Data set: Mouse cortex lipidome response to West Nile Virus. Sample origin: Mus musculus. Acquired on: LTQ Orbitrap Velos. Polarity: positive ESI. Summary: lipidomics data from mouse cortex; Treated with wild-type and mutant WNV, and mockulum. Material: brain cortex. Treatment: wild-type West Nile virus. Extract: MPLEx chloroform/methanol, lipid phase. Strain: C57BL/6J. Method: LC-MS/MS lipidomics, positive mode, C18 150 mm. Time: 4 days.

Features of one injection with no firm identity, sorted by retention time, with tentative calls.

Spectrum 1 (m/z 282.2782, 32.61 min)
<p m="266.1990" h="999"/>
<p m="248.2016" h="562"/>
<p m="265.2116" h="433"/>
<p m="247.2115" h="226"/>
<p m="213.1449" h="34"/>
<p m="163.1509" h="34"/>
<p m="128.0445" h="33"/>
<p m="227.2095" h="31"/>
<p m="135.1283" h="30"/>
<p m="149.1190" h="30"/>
Ion formula probably C18H36NO+. A better scan would help confirm this. Some main peaks are unassigned, so the spectrum may be mixed.

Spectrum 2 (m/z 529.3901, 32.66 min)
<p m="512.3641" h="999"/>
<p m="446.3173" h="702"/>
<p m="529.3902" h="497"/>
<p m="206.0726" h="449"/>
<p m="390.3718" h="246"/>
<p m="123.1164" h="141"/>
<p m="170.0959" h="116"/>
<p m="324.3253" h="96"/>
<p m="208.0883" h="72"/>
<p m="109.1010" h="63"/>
Losses from the precursor: NH3 to 512.3641. Tentative formulas, best first: C32H54N2O2P+ 0.58; C33H54ClN2O+ 0.38. If C32H54N2O2P+: peaks explained: 512.3641 C32H51NO2P+, 446.3173 C27H45NO2P+. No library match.

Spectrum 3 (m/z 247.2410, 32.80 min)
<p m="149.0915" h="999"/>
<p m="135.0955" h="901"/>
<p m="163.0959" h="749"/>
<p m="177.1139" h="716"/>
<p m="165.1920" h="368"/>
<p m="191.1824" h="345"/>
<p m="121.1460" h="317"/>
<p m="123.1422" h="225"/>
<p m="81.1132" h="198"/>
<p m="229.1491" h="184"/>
Ion formula C18H31+; adduct and structure open. A better scan would help confirm this. Some main peaks are unassigned, so the spectrum may be mixed.

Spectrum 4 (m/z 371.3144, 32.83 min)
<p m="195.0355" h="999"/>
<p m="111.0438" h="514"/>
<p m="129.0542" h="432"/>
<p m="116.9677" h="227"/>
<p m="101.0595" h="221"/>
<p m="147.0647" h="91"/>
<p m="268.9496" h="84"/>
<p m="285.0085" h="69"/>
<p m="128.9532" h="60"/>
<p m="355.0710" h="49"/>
Ion formula C22H43O4+; adduct and structure open. Some main peaks are unassigned, so the spectrum may be mixed.

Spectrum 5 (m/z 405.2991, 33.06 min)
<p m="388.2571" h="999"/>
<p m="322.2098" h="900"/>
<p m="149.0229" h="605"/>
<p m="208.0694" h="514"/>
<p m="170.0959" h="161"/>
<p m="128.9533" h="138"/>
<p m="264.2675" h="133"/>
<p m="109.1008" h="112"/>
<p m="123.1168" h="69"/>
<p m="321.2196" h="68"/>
Ion formula probably C25H41O4+. A better scan would help confirm this.

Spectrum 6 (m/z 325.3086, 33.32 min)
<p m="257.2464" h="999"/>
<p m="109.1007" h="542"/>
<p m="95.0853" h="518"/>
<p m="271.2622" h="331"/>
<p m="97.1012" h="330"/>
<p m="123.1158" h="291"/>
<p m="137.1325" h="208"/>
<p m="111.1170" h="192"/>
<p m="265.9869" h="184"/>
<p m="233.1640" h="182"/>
Ion formula probably C21H41O2+.
Peak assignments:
- m/z 95.0853 C7H11+
- m/z 97.1012 C7H13+
- m/z 109.1007 C8H13+
- m/z 111.1170 C8H15+
- m/z 123.1158 C9H15+
- m/z 137.1325 C10H17+
- m/z 257.2464 C16H33O2+
- m/z 271.2622 C17H35O2+

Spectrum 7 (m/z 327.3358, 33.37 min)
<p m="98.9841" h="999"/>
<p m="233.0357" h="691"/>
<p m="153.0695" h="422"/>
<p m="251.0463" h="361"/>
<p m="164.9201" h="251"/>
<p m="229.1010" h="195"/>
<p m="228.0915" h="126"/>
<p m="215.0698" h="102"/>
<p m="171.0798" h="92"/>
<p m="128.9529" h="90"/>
Formula: undetermined. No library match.

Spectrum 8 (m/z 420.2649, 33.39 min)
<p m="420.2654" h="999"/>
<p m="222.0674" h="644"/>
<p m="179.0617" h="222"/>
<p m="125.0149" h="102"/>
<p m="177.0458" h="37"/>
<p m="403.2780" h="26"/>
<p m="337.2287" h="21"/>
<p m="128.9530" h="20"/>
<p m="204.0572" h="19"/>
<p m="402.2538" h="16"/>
Tentative formulas, best first: C24H39NO3P+ 0.30. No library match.
